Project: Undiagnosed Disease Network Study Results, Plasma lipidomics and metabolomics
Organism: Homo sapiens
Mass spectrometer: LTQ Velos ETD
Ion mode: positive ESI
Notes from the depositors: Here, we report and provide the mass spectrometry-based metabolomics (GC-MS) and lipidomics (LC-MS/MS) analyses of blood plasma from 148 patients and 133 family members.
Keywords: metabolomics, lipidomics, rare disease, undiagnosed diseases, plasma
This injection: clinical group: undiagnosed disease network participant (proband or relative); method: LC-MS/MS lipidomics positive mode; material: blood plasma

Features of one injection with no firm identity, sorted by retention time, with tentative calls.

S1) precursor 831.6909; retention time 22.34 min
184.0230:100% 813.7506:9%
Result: Tentative composition C47H96N2O7P+. This scan alone may not settle the call.

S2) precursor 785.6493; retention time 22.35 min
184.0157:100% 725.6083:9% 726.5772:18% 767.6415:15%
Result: Tentative composition C45H90N2O6P+. (p = 0.86).
Peak assignments: 184.0157 C7H7NO3P+ | 726.5772 C42H81NO6P+ | 767.6415 C45H88N2O5P+

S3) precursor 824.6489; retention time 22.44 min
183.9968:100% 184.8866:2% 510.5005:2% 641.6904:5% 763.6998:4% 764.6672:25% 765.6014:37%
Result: Tentative composition C48H91NO7P+. This scan alone may not settle the call. Some main peaks are unassigned, so the spectrum may be mixed.

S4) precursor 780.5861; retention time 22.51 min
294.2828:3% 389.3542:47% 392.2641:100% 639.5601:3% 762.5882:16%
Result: Tentative composition C45H83NO7P+.

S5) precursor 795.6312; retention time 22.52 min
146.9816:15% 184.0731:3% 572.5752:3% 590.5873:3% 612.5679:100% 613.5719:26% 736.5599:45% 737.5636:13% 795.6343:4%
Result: Ion C44H89N2NaO6P+, likely [M+Na]+ of C44H89N2O6P; structure open. (p = 0.78).
Peak assignments: 146.9816 C2H5NaO4P+ | 736.5599 C41H80NNaO6P+ | 795.6343 precursor

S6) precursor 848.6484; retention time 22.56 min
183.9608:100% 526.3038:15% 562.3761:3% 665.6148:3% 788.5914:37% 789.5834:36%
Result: Tentative composition C50H91NO7P+. This scan alone may not settle the call. Some main peaks are unassigned, so the spectrum may be mixed.

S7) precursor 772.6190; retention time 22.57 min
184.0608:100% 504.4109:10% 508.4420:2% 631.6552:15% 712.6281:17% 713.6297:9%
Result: Likely the lipid PC O-36:2 (C44H86NO7P, [M+H]+). This scan alone may not settle the call. (p = 0.76).
Peak assignments: 184.0608 C8H10NO4+

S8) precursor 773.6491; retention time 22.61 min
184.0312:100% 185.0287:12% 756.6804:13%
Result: Likely the lipid SM 39:1;O2 (C44H89N2O6P, [M+H]+). (p = 0.78)

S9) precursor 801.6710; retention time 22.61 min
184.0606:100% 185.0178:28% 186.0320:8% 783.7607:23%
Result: Tentative composition C46H92N2O6P+. The selected precursor is its M+2 isotope peak.

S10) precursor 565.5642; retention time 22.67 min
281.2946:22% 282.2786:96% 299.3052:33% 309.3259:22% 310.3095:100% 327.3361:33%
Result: Likely N-[2-(hexadecanoylamino)ethyl]octadecanamide, CCCCCCCCCCCCCCCCCC(=O)NCCNC(=O)CCCCCCCCCCCCCCC or a close isomer (C36H72N2O2, [M+H]+). Likely class: Fatty Acyls. (p = 0.73).
Ranked candidates for C36H72N2O2 [M+H]+: N-[2-(hexadecanoylamino)ethyl]octadecanamide, CCCCCCCCCCCCCCCCCC(=O)NCCNC(=O)CCCCCCCCCCCCCCC 0.73 | other 0.27
Peak assignments: 281.2946 C18H37N2+ | 282.2786 C18H36NO+ | 299.3052 C18H39N2O+ | 309.3259 C20H41N2+ | 310.3095 C20H40NO+ | 327.3361 C20H43N2O+

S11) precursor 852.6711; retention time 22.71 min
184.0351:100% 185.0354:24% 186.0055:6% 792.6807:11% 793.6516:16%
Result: Tentative composition C50H93NO7P+. The selected precursor is its M+2 isotope peak.

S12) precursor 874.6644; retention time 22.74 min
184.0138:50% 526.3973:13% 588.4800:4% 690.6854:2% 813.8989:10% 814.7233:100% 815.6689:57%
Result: The ion is C52H93NO7P+. This scan alone may not settle the call.

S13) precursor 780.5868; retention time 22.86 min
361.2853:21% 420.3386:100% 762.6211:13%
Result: Tentative composition C45H83NO7P+.
Peak assignments: 361.2853 C20H42O3P+

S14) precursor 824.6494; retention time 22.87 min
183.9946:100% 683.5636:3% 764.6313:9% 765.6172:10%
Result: Ion C48H91NO7P+, likely [M+H-H2O]+ of C48H92NO8P; structure open. This scan alone may not settle the call. (p = 0.73).
Peak assignments: 764.6313 C46H87NO5P+

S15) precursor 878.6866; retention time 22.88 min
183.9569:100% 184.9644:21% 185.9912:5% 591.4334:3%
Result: Tentative composition C52H95NO7P+. The selected precursor is its M+2 isotope peak.
